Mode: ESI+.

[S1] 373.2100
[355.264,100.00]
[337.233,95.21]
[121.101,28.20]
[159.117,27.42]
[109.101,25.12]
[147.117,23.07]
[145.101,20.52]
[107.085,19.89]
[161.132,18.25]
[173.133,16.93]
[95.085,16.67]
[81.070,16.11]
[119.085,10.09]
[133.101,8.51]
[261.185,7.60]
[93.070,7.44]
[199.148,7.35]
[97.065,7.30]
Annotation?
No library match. Formula: undetermined. Neutral losses: HCl to 337.233. By mass alone: 173.133 C13H17+, 161.132 C12H17+, 159.117 C12H15+, 147.117 C11H15+, 145.101 C11H13+, 133.101 C10H13+, 121.101 C9H13+, 119.085 C9H11+, 109.101 C8H13+, 107.085 C8H11+, 97.065 C6H9O+, 95.085 C7H11+, 93.070 C7H9+, 81.070 C6H9+. tR 5.3 min.

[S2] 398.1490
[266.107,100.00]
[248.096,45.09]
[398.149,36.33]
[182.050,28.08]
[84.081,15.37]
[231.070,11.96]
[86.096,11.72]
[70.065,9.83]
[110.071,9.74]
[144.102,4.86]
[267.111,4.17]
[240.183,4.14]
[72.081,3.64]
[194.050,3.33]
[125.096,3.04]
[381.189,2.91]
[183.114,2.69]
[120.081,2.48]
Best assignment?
[M+H]+ of C16H23N5O5S; best candidate, uncertain: 2-Methylthioribosyl-trans-zeatin, CSc1nc(NCC=C(C)CO)c2ncn(C3OC(CO)C(O)C3O)c2n1. Estimated probability 0.67. tR 3.2 min.
Chance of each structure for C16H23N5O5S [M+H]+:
- 67% 2-Methylthioribosyl-trans-zeatin, CSc1nc(NCC=C(C)CO)c2ncn(C3OC(CO)C(O)C3O)c2n1
- 33% none of these
Fragment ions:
- 70.065 = C4H8N+
- 84.081 = C5H10N+
- 86.096 = C5H12N+
- 110.071 = C5H8N3+
- 144.102 = C7H14NO2+
- 182.050 = C6H8N5S+
- 231.070 = C11H11N4S+
- 266.107 = C11H16N5OS+
- 398.149 = C16H24N5O5S+ precursor

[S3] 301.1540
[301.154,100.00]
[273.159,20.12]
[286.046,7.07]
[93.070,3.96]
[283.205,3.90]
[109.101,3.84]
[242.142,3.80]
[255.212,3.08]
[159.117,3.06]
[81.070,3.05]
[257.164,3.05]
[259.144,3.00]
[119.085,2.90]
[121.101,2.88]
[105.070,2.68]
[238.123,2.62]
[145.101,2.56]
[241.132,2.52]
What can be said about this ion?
Tentative composition C17H21N2O3+. Estimated probability 0.53. tR 4.4 min.
Fragment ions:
- 81.070 = C6H9+
- 93.070 = C7H9+
- 105.070 = C8H9+
- 109.101 = C8H13+
- 119.085 = C9H11+
- 121.101 = C9H13+
- 145.101 = C11H13+
- 159.117 = C12H15+
- 238.123 = C16H16NO+ (CH5NO2 lost)
- 241.132 = C15H17N2O+ (C2H4O2 lost)
- 242.142 = C15H18N2O+•
- 257.164 = C16H21N2O+ (CO2 lost)
- 259.144 = C15H19N2O2+ (C2H2O lost)
- 273.159 = C16H21N2O2+ (CO lost)
- 301.154 = C17H21N2O3+ precursor

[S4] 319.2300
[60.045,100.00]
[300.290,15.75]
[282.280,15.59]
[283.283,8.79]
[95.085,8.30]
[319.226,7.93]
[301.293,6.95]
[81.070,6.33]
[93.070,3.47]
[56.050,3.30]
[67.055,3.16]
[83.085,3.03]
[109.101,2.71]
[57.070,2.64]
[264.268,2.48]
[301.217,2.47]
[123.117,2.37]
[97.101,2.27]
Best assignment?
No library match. Formula: undetermined. By mass alone: 95.085 C7H11+, 81.070 C6H9+, 60.045 C2H6NO+. tR 5.7 min.

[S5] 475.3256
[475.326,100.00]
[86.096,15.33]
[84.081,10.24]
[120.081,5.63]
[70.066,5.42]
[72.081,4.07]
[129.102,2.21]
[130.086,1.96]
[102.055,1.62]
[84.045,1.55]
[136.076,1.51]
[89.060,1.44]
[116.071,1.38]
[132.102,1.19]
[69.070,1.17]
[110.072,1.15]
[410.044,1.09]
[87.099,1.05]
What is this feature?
[M+Na]+ of C24H44N4O4; best candidate, uncertain: O=C1CCCCC(=O)NCCCCCCNC(=O)CCCCC(=O)NCCCCCCN1. Likely class: Lactams. This ion alone may not settle the call. Estimated probability 0.59. tR 3.1 min.
Fragment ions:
- 69.070 = C5H9+
- 70.066 = C4H8N+
- 72.081 = C4H10N+
- 84.045 = C4H6NO+
- 84.081 = C5H10N+
- 86.096 = C5H12N+
- 102.055 = C4H8NO2+
- 110.072 = C5H8N3+
- 116.071 = C5H10NO2+
- 120.081 = C8H10N+
- 129.102 = C6H13N2O+
- 130.086 = C6H12NO2+
- 132.102 = C6H14NO2+
- 136.076 = C8H10NO+
- 475.326 = C24H44N4NaO4+ precursor

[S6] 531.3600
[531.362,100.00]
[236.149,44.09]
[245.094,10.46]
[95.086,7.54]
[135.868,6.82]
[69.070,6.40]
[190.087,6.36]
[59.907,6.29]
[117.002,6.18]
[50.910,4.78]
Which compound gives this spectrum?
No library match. Formula: undetermined. By mass alone: 95.086 C7H11+, 69.070 C5H9+. tR 4.6 min.

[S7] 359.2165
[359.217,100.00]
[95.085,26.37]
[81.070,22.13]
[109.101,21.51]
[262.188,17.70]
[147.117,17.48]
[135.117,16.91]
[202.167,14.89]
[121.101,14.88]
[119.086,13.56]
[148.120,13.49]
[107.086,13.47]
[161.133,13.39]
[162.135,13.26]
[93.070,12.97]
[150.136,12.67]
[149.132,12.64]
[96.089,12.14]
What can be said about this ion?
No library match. Formula candidates: C17H31N2O6+ (score 0.16, explains 82%). By mass alone: 161.133 C12H17+, 149.132 C11H17+, 147.117 C11H15+, 135.117 C10H15+, 121.101 C9H13+, 119.086 C9H11+, 109.101 C8H13+, 107.086 C8H11+, 95.085 C7H11+, 93.070 C7H9+, 81.070 C6H9+. tR 5.3 min.

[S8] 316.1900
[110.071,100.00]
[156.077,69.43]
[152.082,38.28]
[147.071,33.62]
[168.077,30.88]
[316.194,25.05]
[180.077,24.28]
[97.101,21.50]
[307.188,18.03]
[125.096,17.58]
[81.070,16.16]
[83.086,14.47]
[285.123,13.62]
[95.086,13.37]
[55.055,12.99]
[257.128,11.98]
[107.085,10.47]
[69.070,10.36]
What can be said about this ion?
Tentative composition C19H26NO3+. This spectrum alone may not be enough to confirm it. tR 4.1 min.

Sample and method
Species: Mus musculus
Mass spectrometer: Q Exactive
Preparation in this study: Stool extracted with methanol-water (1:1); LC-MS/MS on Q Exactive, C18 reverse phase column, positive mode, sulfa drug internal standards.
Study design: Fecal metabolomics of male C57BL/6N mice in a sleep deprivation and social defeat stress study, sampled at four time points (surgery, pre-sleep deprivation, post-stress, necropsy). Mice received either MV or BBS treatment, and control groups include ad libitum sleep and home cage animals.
Material: stool
Sleep: ad libitum
Method: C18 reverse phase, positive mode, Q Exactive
Strain: C57BL/6N
Time: pre sleep deprivation
Extract: methanol-water (1:1)
Latitude and longitude as deposited: 42.06 N, 87.67 W
Treatment: BBS (control)
Project: ONR Primary - Stool
MassIVE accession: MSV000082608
